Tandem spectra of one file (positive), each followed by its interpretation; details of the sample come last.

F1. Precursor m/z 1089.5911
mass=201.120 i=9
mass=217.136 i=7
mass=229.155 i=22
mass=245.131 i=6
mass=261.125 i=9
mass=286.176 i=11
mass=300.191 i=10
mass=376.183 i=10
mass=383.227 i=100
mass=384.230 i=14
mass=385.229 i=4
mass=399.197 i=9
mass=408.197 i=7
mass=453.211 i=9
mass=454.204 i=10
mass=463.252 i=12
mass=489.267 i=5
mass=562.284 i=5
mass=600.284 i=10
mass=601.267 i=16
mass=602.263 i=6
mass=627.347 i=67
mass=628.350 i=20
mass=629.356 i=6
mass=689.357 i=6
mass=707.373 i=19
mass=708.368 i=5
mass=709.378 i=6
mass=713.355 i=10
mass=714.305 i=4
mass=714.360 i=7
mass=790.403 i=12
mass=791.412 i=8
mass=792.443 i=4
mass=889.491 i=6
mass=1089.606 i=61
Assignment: [M+H]+ of C55H80N10O13; a weak lead is CCC(C)C(NC(=O)C1CCCN1C(=O)CNC(=O)C1CCCN1C(=O)C(Cc1ccccc1)NC(=O)C1CCCN1C(=O)C(Cc1ccc(O)cc1)NC(=O)C(NC(=O)C(CC(C)C)NC(=O)C(N)CO)C(C)C)C(=O)O or something close to it. RT 5.4 min.
Peak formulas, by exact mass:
m/z 229.155 C11H21N2O3+
Candidates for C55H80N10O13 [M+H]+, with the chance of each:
CCC(C)C(NC(=O)C1CCCN1C(=O)CNC(=O)C1CCCN1C(=O)C(Cc1ccccc1)NC(=O)C1CCCN1C(=O)C(Cc1ccc(O)cc1)NC(=O)C(NC(=O)C(CC(C)C)NC(=O)C(N)CO)C(C)C)C(=O)O, p=0.10
not listed, p=0.90

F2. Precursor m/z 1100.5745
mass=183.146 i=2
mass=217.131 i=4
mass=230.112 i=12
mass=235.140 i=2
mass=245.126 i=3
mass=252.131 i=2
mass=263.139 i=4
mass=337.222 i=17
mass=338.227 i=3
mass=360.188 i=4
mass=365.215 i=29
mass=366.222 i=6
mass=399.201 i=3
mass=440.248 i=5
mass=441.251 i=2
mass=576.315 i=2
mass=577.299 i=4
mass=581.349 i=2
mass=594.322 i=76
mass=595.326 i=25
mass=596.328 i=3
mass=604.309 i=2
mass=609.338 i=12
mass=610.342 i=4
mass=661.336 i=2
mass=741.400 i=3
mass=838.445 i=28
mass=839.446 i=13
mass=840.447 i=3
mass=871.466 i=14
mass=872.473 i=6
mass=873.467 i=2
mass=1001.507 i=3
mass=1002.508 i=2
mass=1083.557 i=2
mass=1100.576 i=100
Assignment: The ion is C55H78N11O13+. Likely class: Carboxylic acids and derivatives. RT 4.7 min.
Peak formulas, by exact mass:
m/z 263.139 C14H19N2O3+
m/z 1100.576 C55H78N11O13+ precursor

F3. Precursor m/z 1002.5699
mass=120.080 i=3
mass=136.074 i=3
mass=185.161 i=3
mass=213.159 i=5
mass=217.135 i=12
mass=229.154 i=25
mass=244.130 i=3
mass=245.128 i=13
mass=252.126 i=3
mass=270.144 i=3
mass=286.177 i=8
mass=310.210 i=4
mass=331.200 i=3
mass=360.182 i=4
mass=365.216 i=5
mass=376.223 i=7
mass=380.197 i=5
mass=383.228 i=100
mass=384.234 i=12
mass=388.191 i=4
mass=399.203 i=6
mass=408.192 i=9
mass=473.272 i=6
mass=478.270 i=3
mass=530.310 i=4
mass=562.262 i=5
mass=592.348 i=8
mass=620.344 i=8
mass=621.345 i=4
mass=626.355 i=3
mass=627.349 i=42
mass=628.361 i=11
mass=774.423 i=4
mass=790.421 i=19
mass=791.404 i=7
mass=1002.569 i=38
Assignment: C52H76N9O11+; most likely C52H75N9O11 as [M+H]+. No structure assigned. RT 5.3 min.
Peak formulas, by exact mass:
m/z 213.159 C11H21N2O2+
m/z 229.154 C11H21N2O3+
m/z 1002.569 C52H76N9O11+ precursor

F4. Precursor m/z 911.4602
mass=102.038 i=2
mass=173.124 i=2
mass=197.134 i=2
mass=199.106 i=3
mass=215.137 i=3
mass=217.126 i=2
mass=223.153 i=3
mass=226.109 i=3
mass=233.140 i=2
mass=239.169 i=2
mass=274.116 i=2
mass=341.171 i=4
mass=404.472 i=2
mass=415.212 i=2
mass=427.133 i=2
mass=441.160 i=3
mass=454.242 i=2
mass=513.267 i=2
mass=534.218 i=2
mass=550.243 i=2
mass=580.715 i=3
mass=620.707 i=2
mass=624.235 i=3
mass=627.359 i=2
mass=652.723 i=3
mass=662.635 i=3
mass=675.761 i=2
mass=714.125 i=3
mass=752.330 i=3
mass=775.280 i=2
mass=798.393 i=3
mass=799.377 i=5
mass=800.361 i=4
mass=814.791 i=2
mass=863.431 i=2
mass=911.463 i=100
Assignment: Ion formula probably C46H64N8NaO10+. Another ion of the same compound would help confirm this. RT 5.1 min.
Peak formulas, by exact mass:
m/z 215.137 C10H19N2O3+
m/z 217.126 C6H18N4NaO3+
m/z 911.463 C46H64N8NaO10+ precursor

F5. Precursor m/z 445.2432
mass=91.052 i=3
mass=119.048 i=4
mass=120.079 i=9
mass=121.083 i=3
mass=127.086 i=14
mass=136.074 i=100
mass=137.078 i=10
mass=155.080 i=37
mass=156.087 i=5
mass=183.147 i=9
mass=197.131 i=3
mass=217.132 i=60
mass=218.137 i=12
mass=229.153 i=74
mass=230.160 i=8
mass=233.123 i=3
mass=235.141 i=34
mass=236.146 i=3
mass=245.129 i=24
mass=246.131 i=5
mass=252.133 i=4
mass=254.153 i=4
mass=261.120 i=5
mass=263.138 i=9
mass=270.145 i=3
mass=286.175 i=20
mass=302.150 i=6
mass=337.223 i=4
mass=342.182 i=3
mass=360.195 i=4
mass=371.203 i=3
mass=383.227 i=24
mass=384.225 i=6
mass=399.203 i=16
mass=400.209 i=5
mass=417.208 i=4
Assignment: Formula candidates: C23H33N4O5+, score 0.11. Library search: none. RT 4.9 min.

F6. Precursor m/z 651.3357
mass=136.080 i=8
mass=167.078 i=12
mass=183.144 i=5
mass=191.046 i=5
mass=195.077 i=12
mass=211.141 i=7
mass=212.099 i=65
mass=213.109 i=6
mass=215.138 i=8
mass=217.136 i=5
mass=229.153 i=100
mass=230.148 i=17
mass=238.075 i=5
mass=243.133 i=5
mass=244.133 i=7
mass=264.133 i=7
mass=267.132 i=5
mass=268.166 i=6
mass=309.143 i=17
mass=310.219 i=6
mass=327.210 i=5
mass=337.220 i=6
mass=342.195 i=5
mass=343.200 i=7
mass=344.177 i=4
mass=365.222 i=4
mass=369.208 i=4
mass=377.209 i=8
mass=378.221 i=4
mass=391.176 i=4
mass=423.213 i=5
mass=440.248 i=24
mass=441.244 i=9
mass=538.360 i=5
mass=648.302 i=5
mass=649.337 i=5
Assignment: C30H47N6O10+; most likely C30H46N6O10 as [M+H]+. No structure assigned. A better scan would help confirm this. RT 4.9 min.
Peak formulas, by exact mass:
m/z 195.077 C9H11N2O3+
m/z 213.109 C7H13N6O2+
m/z 215.138 C10H19N2O3+
m/z 229.153 C11H21N2O3+
m/z 230.148 C10H20N3O3+
m/z 238.075 C5H12N5O6+
m/z 244.133 C15H18NO2+
m/z 264.133 C13H18N3O3+
m/z 310.219 C14H32NO6+
m/z 343.200 C20H27N2O3+
m/z 377.209 C25H29O3+

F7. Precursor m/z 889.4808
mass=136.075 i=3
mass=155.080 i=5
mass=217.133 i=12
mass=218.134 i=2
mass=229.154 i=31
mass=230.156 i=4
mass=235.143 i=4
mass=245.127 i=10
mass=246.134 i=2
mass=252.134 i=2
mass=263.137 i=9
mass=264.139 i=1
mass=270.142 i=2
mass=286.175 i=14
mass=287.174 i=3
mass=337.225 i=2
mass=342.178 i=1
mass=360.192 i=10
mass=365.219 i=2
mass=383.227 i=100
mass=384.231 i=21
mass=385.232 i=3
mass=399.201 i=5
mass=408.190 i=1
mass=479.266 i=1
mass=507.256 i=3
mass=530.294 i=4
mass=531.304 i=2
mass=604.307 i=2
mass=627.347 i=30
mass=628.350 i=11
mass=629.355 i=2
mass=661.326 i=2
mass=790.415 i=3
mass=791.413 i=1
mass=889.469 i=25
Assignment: [M+H]+ of C46H64N8O10; a weak lead is CCC(C)C(NC(=O)C1CCCN1C(=O)CNC(=O)C1CCCN1C(=O)C(Cc1ccccc1)NC(=O)C1CCCN1C(=O)C(Cc1ccc(O)cc1)NC(=O)C(N)C(C)C)C(=O)O or something close to it. Likely class: Carboxylic acids and derivatives. RT 5.0 min.
Peak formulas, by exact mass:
m/z 217.133 C13H17N2O+
m/z 229.154 C11H21N2O3+
m/z 235.143 C13H19N2O2+
m/z 245.127 C14H17N2O2+
m/z 263.137 C14H19N2O3+
m/z 889.469 C46H65N8O10+ precursor
Candidates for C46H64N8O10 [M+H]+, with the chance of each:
CCC(C)C(NC(=O)C1CCCN1C(=O)CNC(=O)C1CCCN1C(=O)C(Cc1ccccc1)NC(=O)C1CCCN1C(=O)C(Cc1ccc(O)cc1)NC(=O)C(N)C(C)C)C(=O)O, p=0.38
not listed, p=0.62

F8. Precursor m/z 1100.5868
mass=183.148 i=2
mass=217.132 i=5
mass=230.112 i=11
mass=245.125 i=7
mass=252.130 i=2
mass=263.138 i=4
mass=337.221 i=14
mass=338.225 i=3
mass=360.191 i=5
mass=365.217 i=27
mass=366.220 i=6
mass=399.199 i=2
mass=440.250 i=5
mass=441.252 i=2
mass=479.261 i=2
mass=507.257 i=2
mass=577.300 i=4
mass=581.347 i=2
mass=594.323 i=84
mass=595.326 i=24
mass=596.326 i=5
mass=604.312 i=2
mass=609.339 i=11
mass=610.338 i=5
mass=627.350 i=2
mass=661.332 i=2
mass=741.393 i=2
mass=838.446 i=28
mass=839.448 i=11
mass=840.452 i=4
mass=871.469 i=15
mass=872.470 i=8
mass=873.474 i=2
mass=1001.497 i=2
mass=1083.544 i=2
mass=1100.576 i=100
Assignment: The ion is C55H78N11O13+. Likely class: Carboxylic acids and derivatives. RT 4.7 min.
Peak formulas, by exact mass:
m/z 217.132 C13H17N2O+
m/z 263.138 C14H19N2O3+
m/z 1100.576 C55H78N11O13+ precursor

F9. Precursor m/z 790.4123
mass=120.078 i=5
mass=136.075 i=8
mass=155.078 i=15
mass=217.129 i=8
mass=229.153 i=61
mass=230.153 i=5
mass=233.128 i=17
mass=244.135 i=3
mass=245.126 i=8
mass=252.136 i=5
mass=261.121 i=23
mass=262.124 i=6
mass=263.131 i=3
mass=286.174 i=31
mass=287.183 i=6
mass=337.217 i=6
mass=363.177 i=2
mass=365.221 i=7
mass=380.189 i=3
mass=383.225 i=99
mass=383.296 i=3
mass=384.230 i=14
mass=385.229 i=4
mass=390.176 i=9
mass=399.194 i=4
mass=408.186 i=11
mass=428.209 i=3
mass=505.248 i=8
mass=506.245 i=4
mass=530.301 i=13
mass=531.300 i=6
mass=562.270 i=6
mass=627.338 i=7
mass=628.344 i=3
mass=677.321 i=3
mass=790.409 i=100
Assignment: [M+H]+ of C41H55N7O9; probably CCC(C)C(NC(=O)C1CCCN1C(=O)CNC(=O)C1CCCN1C(=O)C(Cc1ccccc1)NC(=O)C1CCCN1C(=O)C(N)Cc1ccc(O)cc1)C(=O)O or a near isomer. RT 4.7 min.
Peak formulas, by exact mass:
m/z 136.075 C8H10NO+
m/z 217.129 C8H17N4O3+
m/z 229.153 C11H21N2O3+
m/z 230.153 C15H20NO+
m/z 233.128 C13H17N2O2+
m/z 245.126 C14H17N2O2+
m/z 261.121 C14H17N2O3+
m/z 365.221 C23H29N2O2+
m/z 408.186 C18H26N5O6+
m/z 790.409 C41H56N7O9+ precursor
Candidates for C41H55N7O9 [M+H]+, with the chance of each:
CCC(C)C(NC(=O)C1CCCN1C(=O)CNC(=O)C1CCCN1C(=O)C(Cc1ccccc1)NC(=O)C1CCCN1C(=O)C(N)Cc1ccc(O)cc1)C(=O)O, p=0.72
not listed, p=0.28

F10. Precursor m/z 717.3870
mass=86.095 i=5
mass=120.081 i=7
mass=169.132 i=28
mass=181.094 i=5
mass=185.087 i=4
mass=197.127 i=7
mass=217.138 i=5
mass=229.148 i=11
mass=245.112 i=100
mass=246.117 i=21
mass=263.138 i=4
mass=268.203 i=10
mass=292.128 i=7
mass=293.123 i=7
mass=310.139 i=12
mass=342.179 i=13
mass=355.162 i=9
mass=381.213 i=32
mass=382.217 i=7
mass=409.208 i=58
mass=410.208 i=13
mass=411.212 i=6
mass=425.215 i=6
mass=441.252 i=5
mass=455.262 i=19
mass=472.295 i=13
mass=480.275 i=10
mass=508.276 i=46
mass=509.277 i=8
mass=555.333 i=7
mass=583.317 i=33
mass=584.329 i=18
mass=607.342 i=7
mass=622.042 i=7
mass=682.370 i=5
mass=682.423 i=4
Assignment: Fragments with one fitting formula: 120.081 C8H10N+, 86.095 C5H12N+. No formula scored well. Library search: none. RT 5.5 min.

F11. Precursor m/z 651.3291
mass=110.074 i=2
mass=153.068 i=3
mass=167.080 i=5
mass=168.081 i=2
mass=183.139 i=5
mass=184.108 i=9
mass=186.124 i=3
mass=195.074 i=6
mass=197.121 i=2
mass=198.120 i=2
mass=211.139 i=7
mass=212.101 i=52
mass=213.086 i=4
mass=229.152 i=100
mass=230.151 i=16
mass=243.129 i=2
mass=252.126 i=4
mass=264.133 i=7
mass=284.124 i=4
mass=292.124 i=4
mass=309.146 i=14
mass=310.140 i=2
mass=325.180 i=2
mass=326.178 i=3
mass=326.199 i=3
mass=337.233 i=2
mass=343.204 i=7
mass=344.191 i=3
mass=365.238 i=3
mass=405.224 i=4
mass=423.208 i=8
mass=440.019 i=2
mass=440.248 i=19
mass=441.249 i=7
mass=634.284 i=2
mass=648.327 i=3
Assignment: C30H47N6O10+; most likely C30H46N6O10 as [M+H]+. No structure assigned. A better scan would help confirm this. RT 4.8 min.
Peak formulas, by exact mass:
m/z 167.080 C8H11N2O2+
m/z 184.108 C8H14N3O2+
m/z 211.139 C6H19N4O4+
m/z 212.101 C9H14N3O3+
m/z 264.133 C13H18N3O3+

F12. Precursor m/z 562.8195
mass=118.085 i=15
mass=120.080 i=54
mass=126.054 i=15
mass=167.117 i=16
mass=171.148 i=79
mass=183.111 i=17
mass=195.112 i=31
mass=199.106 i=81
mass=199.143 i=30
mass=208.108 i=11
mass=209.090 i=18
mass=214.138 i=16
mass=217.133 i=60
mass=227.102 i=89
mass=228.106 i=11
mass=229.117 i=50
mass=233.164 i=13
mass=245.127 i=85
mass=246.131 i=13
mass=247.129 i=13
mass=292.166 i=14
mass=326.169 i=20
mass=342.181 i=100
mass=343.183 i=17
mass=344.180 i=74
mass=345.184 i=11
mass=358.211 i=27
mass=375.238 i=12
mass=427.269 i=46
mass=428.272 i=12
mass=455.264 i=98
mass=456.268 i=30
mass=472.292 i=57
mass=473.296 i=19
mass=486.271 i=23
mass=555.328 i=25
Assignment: Fragments with one fitting formula: 120.080 C8H10N+, 118.085 C5H12NO2+. Possible markers: 120.080 (phenylalanine immonium). No formula scored well. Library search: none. RT 5.0 min.

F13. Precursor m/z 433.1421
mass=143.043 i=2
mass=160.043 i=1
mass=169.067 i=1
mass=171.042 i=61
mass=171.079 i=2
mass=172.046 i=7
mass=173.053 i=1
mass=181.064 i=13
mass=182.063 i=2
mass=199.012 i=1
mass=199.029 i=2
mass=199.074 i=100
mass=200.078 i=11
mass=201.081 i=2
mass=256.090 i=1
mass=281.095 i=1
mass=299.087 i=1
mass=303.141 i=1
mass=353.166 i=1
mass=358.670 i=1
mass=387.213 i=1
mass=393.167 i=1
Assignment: Likely CCOc1ccc2ccccc2c1C(=O)NC(C(=O)O)C1NC(C(=O)O)C(C)(C)S1 (C21H24N2O6S, [M+H]+). RT 5.3 min.
Candidates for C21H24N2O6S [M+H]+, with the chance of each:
CCOc1ccc2ccccc2c1C(=O)NC(C(=O)O)C1NC(C(=O)O)C(C)(C)S1, p=0.70
not listed, p=0.30

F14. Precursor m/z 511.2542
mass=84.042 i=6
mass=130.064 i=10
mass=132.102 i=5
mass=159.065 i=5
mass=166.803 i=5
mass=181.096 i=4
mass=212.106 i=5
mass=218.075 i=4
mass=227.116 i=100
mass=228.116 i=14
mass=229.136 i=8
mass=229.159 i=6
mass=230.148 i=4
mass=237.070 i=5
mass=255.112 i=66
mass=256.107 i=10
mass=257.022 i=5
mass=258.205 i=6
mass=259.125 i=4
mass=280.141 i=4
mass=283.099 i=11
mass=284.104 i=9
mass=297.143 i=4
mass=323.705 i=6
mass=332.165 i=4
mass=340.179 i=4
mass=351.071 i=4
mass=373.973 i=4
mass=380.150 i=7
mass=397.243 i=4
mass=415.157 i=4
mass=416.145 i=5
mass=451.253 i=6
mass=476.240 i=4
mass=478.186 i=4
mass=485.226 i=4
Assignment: C27H35N4O6+; most likely C27H34N4O6 as [M+H]+. No structure assigned. A better scan would help confirm this. RT 5.4 min.
Peak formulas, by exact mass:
m/z 130.064 C9H8N+
m/z 132.102 C6H14NO2+
m/z 212.106 C14H14NO+
m/z 218.075 C7H12N3O5+
m/z 227.116 C14H15N2O+
m/z 229.159 C16H21O+
m/z 230.148 C10H20N3O3+
m/z 255.112 C15H15N2O2+
m/z 256.107 C14H14N3O2+
m/z 258.205 C14H28NO3+
m/z 297.143 C14H21N2O5+
m/z 332.165 C22H22NO2+
m/z 415.157 C20H23N4O6+ loss of C7H12

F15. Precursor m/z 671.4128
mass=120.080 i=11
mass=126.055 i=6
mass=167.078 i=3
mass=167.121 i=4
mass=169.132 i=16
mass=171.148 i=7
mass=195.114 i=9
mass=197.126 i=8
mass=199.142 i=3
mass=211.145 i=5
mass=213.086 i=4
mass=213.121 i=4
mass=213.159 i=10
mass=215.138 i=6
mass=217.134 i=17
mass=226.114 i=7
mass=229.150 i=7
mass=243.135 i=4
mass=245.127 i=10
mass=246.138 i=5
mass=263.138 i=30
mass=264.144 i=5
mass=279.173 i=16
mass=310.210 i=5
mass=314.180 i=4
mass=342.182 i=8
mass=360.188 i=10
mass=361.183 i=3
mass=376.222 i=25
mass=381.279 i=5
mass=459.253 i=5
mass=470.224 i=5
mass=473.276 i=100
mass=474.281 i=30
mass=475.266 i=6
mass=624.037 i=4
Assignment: [M+H]+ of C35H54N6O7; a weak lead is CC(C)CC(NC(=O)C(Cc1ccccc1)NC(=O)C1CCCN1C(=O)C1CCCN1C(=O)C(NC(=O)C(N)C(C)C)C(C)C)C(=O)O or something close to it. Likely class: Polypeptides. RT 4.9 min.
Peak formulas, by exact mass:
m/z 120.080 C8H10N+
m/z 126.055 C6H8NO2+
m/z 169.132 C9H17N2O+
m/z 171.148 C9H19N2O+
m/z 195.114 C15H15+
m/z 211.145 C11H19N2O2+
m/z 213.159 C11H21N2O2+
m/z 215.138 C10H19N2O3+
m/z 226.114 C5H16N5O5+
m/z 245.127 C14H17N2O2+
m/z 263.138 C14H19N2O3+
m/z 279.173 C20H23O+
m/z 314.180 C13H24N5O4+
m/z 459.253 C19H35N6O7+
m/z 470.224 C25H32N3O6+
m/z 473.276 C25H37N4O5+
Candidates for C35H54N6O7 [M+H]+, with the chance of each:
CC(C)CC(NC(=O)C(Cc1ccccc1)NC(=O)C1CCCN1C(=O)C1CCCN1C(=O)C(NC(=O)C(N)C(C)C)C(C)C)C(=O)O, p=0.54
CCC(C)C(NC(=O)C(Cc1ccccc1)NC(=O)C1CCCN1C(=O)C1CCCN1C(=O)C(NC(=O)C(N)C(C)C)C(C)C)C(=O)O (in silico), p=0.05
not listed, p=0.41

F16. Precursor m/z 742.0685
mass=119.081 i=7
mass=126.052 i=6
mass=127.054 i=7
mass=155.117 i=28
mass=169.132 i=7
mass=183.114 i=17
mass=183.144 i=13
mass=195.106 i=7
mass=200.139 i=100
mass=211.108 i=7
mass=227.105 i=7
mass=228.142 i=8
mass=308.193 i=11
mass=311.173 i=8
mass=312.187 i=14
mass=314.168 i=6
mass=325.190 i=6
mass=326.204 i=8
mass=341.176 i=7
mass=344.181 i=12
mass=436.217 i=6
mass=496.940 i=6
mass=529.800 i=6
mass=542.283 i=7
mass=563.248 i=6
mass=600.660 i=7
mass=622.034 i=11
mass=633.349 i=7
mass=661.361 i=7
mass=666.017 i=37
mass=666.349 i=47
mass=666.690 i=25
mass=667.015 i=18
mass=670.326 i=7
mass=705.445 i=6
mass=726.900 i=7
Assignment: Fragments with one fitting formula: 127.054 C10H7+. No formula scored well. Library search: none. RT 5.8 min.

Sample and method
Species: Staphylococcus aureus
MS platform: impact
Study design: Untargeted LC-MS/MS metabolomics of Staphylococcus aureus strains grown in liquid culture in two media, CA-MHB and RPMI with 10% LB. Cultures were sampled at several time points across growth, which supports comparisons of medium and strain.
Time: 1.50 h
Strain: D592
Method: positive polarity, MS2
Medium: RPMI + 10% LB
Data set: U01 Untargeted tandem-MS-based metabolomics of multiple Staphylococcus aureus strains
